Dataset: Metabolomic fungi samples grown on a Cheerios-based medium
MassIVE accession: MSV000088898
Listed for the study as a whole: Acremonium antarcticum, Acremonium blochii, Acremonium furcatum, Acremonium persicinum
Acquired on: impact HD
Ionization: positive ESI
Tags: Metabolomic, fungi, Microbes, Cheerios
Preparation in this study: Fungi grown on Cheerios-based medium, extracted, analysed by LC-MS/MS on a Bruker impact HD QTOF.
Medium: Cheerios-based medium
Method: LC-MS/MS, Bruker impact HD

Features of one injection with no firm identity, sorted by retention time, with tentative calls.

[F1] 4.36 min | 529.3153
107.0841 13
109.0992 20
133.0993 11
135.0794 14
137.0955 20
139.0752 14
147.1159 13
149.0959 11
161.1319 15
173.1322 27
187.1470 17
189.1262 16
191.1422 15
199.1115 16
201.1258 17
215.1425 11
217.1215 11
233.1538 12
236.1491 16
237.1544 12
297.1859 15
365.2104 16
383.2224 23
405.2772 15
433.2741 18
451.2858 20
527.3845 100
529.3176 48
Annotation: Best ion formula, uncertain: C31H45O7+.

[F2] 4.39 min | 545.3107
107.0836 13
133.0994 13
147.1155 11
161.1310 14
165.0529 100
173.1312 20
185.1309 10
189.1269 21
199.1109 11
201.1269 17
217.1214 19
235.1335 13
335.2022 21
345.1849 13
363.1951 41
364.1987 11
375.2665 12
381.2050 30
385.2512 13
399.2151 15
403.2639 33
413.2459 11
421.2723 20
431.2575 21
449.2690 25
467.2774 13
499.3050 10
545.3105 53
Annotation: Small ions: 173.1312 C13H17+, 161.1310 C12H17+, 147.1155 C11H15+, 133.0994 C10H13+. Formula: undetermined. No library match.

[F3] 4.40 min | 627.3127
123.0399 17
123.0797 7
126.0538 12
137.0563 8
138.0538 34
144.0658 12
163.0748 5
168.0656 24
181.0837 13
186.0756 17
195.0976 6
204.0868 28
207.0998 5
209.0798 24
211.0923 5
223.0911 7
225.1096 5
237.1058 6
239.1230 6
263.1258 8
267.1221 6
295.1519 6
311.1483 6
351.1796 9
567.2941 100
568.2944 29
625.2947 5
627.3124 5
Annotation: Best ion formula, uncertain: C33H48NaO10+.

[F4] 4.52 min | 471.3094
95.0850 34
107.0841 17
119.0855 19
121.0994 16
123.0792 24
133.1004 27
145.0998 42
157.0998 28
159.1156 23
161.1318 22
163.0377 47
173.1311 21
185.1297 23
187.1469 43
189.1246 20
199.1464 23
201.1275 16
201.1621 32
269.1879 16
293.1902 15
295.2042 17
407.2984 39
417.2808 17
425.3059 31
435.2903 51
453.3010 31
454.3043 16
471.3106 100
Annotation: Small ions: 173.1311 C13H17+, 161.1318 C12H17+, 159.1156 C12H15+, 157.0998 C12H13+, 145.0998 C11H13+, 133.1004 C10H13+, 107.0841 C8H11+, 95.0850 C7H11+. Formula candidates: C22H48O8P+ 0.18. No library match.

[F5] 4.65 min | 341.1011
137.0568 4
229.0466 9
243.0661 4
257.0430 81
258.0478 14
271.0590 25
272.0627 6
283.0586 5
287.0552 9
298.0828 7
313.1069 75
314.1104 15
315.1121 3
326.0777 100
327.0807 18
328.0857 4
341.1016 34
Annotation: Composition C19H17O6+; not identified further. This ion alone may not settle the call.

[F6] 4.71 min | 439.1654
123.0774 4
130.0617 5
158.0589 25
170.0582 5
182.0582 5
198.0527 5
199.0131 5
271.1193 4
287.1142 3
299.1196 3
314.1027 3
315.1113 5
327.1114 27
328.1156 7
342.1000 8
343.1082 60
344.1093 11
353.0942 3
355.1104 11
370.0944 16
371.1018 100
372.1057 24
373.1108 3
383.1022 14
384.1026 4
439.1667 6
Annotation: Ion C27H23N2O4+, likely [M+H]+ of C27H22N2O4; structure open.

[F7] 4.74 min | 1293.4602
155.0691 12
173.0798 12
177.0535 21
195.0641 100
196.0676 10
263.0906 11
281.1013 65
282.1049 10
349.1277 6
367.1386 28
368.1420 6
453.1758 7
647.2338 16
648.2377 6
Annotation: Ion C64H77O28+, likely [2M+H]+ of C32H38O14; structure open. This ion alone may not settle the call. Confidence 0.70.
Assigned peaks: m/z 453.1758 C15H33O15+; m/z 263.0906 C14H15O5+; m/z 195.0641 C10H11O4+; m/z 177.0535 C10H9O3+; m/z 173.0798 C8H13O4+; m/z 155.0691 C8H11O3+

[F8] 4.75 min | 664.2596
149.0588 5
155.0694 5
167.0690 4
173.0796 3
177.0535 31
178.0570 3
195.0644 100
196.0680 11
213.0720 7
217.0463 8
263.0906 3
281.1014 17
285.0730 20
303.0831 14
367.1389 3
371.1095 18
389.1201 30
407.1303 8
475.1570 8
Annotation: Ion C32H42NO14+, likely [M+NH4]+ of C32H38O14; structure open. Confidence 0.79.
Possible structures for C32H38O14 [M+NH4]+ (probability): CC1CC(=O)OC(C)Cc2cc(O)cc(O)c2C(=O)OC(C)CC(=O)OC(C)Cc2cc(O)cc(O)c2C(=O)OC(C)CC(=O)O1 0.44; Obuticin, CC1CC(=O)OC(C)Cc2cc(O)cc(O)c2C(=O)OC(C)Cc2cc(O)cc(O)c2C(=O)OC(C)CC(=O)OC(C)CC(=O)O1 0.13; not listed 0.43
Assigned peaks: m/z 475.1570 C24H27O10+; m/z 407.1303 C20H23O9+; m/z 389.1201 C20H21O8+; m/z 371.1095 C20H19O7+; m/z 303.0831 C16H15O6+; m/z 285.0730 C16H13O5+; m/z 281.1014 C17H15NO3+•; m/z 195.0644 C10H11O4+; m/z 177.0535 C10H9O3+; m/z 155.0694 C8H11O3+; m/z 149.0588 C9H9O2+

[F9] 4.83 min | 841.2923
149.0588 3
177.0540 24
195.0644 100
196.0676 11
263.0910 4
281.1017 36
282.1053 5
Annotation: Best ion formula, uncertain: C42H49O18+. Confidence 0.73.
Assigned peaks: m/z 195.0644 C10H11O4+; m/z 177.0540 C10H9O3+

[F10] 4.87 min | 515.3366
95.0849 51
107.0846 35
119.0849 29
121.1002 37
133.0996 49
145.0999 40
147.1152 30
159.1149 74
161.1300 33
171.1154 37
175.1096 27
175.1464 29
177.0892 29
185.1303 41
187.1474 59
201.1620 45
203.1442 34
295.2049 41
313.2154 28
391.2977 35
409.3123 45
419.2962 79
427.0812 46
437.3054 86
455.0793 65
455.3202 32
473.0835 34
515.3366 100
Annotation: Small ions: 171.1154 C13H15+, 159.1149 C12H15+, 147.1152 C11H15+, 145.0999 C11H13+, 133.0996 C10H13+, 121.1002 C9H13+, 119.0849 C9H11+, 107.0846 C8H11+, 95.0849 C7H11+. Formula: undetermined. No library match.

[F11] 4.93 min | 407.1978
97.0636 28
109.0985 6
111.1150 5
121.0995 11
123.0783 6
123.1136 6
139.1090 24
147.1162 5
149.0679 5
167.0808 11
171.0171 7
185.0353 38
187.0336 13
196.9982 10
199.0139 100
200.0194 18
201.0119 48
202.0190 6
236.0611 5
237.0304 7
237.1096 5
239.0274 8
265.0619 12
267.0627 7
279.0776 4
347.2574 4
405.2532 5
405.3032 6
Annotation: Ion C23H32ClO4+, likely [M+H]+ of C23H31ClO4; structure open. Confidence 0.80.
Possible structures for C23H31ClO4 [M+H]+ (probability): C=C1CCC(O)C(C)(C)C1CCC(C)=CCc1c(O)c(Cl)c(C)c(C=O)c1O 0.15; Ilicicolin C, CC(=CCc1c(O)c(Cl)c(C)c(C=O)c1O)CCC1(C)C(C)CCC(=O)C1C 0.09; C=C(C)C(O)CCC(C)=CCCC(C)=CCc1c(O)c(Cl)c(C)c(C=O)c1O 0.04; LL-Z1272alpha epoxide, CC(=CCc1c(O)c(Cl)c(C)c(C=O)c1O)CCC=C(C)CCC1OC1(C)C 0.03; not listed 0.69
Assigned peaks: m/z 237.1096 C13H17O4+; m/z 237.0304 C12H10ClO3+; m/z 199.0139 C9H8ClO3+; m/z 196.9982 C9H6ClO3+; m/z 185.0353 C9H10ClO2+; m/z 147.1162 C11H15+; m/z 121.0995 C9H13+; m/z 111.1150 C8H15+; m/z 97.0636 C6H9O+

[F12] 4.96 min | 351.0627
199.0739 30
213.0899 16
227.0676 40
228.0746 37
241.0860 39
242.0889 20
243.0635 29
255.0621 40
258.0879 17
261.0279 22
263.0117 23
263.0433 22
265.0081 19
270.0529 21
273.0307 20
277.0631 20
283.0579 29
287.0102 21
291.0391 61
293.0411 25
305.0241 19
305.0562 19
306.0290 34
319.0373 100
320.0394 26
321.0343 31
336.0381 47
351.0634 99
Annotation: Precursor loses CH2O2 to 305.0562, C2H4O2 to 291.0391. Formula: undetermined. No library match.

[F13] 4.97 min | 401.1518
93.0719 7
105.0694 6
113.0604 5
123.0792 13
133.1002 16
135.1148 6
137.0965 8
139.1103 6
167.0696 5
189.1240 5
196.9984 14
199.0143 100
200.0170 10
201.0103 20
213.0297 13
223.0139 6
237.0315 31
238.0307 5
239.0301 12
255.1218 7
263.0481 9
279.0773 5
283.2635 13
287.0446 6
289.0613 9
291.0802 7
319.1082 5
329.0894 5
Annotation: Small ions: 133.1002 C10H13+, 105.0694 C8H9+. Formula: undetermined. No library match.

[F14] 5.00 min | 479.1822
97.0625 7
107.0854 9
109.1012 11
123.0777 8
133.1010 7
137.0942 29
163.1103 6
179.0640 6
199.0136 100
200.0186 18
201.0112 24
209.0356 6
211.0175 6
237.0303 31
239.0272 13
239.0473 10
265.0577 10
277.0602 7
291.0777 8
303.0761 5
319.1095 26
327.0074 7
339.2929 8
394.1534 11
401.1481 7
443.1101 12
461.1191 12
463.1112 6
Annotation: Ion C25H32ClO7+, likely [M+H]+ of C25H31ClO7; structure open. Confidence 0.78.
Possible structures for C25H31ClO7 [M+H]+ (probability): CC(=CCc1c(O)c(C=O)c(C)c(Cl)c1OCC(=O)O)CCC=C(C)C1CC(=O)C(C)(C)O1 0.39; CC(C=CC1(C)C(C)CCC(=O)C1C)=CCc1c(O)c(C=O)c(C)c(Cl)c1OOCC(=O)O 0.05; not listed 0.56
Assigned peaks: m/z 401.1481 C23H26ClO4+ (C2H6O3 lost); m/z 303.0761 C17H16ClO3+; m/z 277.0602 C15H14ClO3+; m/z 237.0303 C12H10ClO3+; m/z 209.0356 C11H10ClO2+; m/z 199.0136 C9H8ClO3+; m/z 163.1103 C11H15O+; m/z 137.0942 C9H13O+; m/z 133.1010 C10H13+; m/z 109.1012 C8H13+; m/z 107.0854 C8H11+

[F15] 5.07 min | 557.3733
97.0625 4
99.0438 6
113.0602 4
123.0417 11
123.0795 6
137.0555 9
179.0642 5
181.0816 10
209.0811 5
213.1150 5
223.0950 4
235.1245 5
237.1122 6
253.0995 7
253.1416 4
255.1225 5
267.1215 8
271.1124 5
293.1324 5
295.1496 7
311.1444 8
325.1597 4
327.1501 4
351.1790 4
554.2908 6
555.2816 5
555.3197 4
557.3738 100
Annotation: Small ions: 123.0795 C8H11O+, 99.0438 C5H7O2+. Formula: undetermined. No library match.

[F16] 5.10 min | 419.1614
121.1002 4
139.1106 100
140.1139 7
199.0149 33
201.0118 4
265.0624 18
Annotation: Best ion formula, uncertain: C23H28ClO5+. Confidence 0.66.
Assigned peaks: m/z 199.0149 C9H8ClO3+; m/z 139.1106 C9H15O+

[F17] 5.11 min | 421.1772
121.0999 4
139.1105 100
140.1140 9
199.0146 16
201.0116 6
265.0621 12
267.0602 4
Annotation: Best ion formula, uncertain: C23H30ClO5+. Confidence 0.82.
Possible structures (probability): 4'-ketoascochlorin, CC(=CCc1c(O)c(Cl)c(C)c(C=O)c1O)C(=O)CC1(C)C(C)CCC(=O)C1C as [M+H]+ 0.39; C=C(C=CC1(C)C(C)CCC(=O)C1C)C(O)Cc1c(O)c(Cl)c(C)c(C=O)c1O as [M+H]+ 0.08; Cc1c(Cl)c(O)c(CC=C(CO)C(O)CC2(C)C(C)CCC(=O)C2C)c(O)c1C=O as [M+H-H2O]+ 0.07; Cc1c(Cl)c2c(c(O)c1C=O)CC(C(C)(O)C=CC1(C)C(C)CCC(=O)C1C)O2 as [M+H]+ 0.07; Ascofuranone, CC(=CCc1c(O)c(Cl)c(C)c(C=O)c1O)CCC=C(C)C1CC(=O)C(C)(C)O1 as [M+H]+ 0.06; not listed 0.33
Assigned peaks: m/z 199.0146 C9H8ClO3+; m/z 139.1105 C9H15O+

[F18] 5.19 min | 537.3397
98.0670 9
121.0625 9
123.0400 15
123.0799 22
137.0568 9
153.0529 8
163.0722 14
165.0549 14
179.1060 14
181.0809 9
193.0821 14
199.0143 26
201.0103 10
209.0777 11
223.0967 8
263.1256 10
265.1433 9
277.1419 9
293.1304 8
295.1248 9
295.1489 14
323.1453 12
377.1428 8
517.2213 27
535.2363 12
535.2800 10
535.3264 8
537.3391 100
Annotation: Small ions: 123.0799 C8H11O+. Formula: undetermined. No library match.

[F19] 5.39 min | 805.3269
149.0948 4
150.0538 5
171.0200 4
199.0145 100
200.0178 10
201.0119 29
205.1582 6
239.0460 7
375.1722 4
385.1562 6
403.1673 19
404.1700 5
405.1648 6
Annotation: Best ion formula, uncertain: C46H55Cl2O8+. This ion alone may not settle the call. Confidence 0.60.
Assigned peaks: m/z 403.1673 C29H23O2+; m/z 385.1562 C29H21O+; m/z 375.1722 C28H23O+; m/z 239.0460 C12H12ClO3+; m/z 199.0145 C9H8ClO3+; m/z 149.0948 C10H13O+
